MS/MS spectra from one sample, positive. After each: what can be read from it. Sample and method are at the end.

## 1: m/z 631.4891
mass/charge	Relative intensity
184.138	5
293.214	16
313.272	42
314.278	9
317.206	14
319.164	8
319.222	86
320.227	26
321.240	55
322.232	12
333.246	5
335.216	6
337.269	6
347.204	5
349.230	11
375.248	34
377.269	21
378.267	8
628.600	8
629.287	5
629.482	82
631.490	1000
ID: Ion C37H68NaO6+, likely [M+Na]+ of C37H68O6; structure open. Class: Glycerolipids. Estimated probability 0.90. RT 9.2 min.
Annotated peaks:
  m/z 631.490 C37H68NaO6+ (precursor)
  m/z 375.248 C21H36NaO4+
  m/z 337.269 C19H38NaO3+
  m/z 335.216 C18H32NaO4+
  m/z 319.222 C18H32NaO3+
  m/z 317.206 C18H30NaO3+
  m/z 313.272 C19H37O3+

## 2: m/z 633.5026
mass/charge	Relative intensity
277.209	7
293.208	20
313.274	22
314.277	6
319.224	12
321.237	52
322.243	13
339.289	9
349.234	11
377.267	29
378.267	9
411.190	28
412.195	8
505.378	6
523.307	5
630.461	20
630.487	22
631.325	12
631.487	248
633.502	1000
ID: Best ion formula, uncertain: C37H70NaO6+. RT 9.1 min.

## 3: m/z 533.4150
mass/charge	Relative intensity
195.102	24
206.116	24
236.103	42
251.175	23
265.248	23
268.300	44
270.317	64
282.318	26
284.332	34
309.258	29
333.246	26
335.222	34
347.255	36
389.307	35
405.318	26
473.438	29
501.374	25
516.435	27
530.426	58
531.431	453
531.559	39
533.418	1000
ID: Best ion formula, uncertain: C31H58NaO5+. A better scan would help confirm this. RT 9.0 min.

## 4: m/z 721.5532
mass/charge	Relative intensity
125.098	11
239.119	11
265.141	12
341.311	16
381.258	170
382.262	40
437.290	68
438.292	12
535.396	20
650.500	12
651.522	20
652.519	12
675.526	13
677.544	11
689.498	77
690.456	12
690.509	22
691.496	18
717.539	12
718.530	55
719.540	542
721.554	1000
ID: Best ion formula, uncertain: C38H78N2O8P+. Another ion of the same compound would help confirm this. RT 8.9 min.

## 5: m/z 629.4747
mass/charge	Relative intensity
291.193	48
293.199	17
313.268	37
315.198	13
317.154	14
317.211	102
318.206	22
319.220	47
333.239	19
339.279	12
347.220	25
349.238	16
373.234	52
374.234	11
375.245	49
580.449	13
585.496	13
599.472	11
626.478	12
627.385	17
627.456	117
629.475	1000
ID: Ion formula C37H66NaO6+; adduct and structure open. A better scan would help confirm this. RT 9.1 min.

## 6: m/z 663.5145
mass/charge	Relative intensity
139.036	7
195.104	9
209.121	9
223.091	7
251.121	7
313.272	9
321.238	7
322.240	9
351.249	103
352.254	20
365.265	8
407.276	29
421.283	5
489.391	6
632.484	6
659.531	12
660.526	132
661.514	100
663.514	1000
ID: Best ion formula, uncertain: C38H72NaO7+. A better scan would help confirm this. RT 9.2 min.

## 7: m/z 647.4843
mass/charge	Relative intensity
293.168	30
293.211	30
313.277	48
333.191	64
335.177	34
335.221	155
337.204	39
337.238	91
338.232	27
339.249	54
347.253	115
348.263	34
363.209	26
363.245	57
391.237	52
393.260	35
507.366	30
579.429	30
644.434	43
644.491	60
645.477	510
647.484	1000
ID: Best ion formula, uncertain: C37H68NaO7+. A better scan would help confirm this. RT 8.9 min.

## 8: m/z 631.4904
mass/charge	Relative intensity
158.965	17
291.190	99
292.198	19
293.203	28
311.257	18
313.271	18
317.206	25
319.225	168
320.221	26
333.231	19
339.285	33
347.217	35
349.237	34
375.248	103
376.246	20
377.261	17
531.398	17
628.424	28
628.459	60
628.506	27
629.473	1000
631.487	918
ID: Ion formula C37H68NaO6+; adduct and structure open. RT 9.0 min.

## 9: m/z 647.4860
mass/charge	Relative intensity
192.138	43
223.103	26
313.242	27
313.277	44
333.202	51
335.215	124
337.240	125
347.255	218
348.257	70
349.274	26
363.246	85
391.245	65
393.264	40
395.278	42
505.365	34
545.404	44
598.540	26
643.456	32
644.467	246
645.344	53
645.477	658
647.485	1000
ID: Best ion formula, uncertain: C37H68NaO7+. A better scan would help confirm this. RT 8.9 min.

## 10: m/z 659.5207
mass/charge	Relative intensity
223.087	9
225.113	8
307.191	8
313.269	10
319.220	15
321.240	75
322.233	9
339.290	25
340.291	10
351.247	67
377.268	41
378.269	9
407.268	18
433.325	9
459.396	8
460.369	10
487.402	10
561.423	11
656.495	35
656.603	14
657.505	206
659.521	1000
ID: Ion formula C39H72NaO6+; adduct and structure open. A better scan would help confirm this. RT 9.2 min.

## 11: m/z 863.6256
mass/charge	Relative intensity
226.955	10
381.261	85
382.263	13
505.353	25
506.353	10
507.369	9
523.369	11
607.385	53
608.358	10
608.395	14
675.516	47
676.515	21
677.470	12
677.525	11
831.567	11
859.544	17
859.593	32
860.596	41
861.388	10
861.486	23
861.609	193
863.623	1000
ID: Best ion formula, uncertain: C49H88N2O8P+. Another ion of the same compound would help confirm this. RT 8.8 min.

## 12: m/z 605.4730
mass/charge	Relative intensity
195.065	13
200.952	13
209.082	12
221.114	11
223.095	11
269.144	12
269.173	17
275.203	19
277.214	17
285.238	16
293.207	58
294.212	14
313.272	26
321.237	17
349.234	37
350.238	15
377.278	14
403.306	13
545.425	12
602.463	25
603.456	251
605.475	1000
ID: Best ion formula, uncertain: C37H65O6+. A better scan would help confirm this. RT 8.8 min.

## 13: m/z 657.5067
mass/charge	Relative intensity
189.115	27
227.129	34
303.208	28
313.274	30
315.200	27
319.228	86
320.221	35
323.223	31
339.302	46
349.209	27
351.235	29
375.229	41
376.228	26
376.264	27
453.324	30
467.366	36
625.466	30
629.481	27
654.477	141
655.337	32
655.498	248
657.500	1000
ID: Best ion formula, uncertain: C39H70NaO6+. A better scan would help confirm this. RT 9.0 min.

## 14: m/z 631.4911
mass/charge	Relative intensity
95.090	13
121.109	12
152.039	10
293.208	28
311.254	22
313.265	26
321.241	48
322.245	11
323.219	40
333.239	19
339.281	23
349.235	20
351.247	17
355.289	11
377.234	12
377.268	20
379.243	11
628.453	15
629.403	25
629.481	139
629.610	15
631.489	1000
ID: Ion formula C37H68NaO6+; adduct and structure open. A better scan would help confirm this. RT 8.9 min.

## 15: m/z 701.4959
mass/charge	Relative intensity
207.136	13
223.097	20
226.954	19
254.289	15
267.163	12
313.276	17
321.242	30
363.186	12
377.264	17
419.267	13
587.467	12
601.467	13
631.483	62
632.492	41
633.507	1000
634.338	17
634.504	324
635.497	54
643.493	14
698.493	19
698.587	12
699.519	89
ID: Best ion formula, uncertain: C40H70NaO8+. Another ion of the same compound would help confirm this. Estimated probability 0.56. RT 9.2 min.

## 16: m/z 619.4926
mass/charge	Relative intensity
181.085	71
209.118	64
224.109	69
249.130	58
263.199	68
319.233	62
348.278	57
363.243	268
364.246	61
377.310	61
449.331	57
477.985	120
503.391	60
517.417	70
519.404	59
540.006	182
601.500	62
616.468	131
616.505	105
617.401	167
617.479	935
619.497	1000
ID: Best ion formula, uncertain: C38H67O6+. A better scan would help confirm this. RT 9.2 min.

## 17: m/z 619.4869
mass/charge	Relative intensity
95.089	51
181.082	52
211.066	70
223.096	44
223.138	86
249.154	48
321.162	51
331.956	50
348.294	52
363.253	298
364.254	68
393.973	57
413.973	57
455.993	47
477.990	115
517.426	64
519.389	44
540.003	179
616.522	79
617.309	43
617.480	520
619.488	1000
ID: Best ion formula, uncertain: C38H67O6+. A better scan would help confirm this. RT 9.2 min.

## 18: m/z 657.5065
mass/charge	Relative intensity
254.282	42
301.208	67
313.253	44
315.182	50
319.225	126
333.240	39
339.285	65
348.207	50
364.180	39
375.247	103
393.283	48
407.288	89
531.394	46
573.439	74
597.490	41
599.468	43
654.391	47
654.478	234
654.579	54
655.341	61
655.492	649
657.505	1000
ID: Best ion formula, uncertain: C39H70NaO6+. A better scan would help confirm this. RT 9.0 min.

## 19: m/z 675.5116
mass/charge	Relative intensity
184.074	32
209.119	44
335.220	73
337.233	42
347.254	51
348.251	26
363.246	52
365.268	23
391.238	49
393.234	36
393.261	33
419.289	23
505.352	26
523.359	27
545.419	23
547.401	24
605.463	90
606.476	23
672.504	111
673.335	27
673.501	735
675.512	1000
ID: Best ion formula, uncertain: C39H72NaO7+. Another ion of the same compound would help confirm this. RT 9.0 min.

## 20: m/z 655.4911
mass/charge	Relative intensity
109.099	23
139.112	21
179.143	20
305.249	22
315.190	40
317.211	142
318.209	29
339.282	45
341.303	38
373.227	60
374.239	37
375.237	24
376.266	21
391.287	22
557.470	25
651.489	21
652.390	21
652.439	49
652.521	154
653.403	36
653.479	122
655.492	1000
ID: Ion formula C39H68NaO6+; adduct and structure open. Another ion of the same compound would help confirm this. RT 9.1 min.

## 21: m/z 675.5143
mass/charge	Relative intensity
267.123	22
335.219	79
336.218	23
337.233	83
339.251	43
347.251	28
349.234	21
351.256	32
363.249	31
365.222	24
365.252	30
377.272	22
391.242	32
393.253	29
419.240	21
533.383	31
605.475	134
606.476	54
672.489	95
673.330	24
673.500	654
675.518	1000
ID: Best ion formula, uncertain: C39H72NaO7+. Another ion of the same compound would help confirm this. RT 8.9 min.

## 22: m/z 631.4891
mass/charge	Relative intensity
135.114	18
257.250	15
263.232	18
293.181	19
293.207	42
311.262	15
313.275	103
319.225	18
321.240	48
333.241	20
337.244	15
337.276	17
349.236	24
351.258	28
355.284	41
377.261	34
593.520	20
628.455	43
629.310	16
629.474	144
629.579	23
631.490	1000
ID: Ion formula C37H68NaO6+; adduct and structure open. A better scan would help confirm this. RT 8.9 min.

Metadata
Source given for the study: animalia
MS platform: maXis
Preparation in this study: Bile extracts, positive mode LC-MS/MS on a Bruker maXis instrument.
Method: positive mode LC-MS/MS, maXis
Material: bile
Title: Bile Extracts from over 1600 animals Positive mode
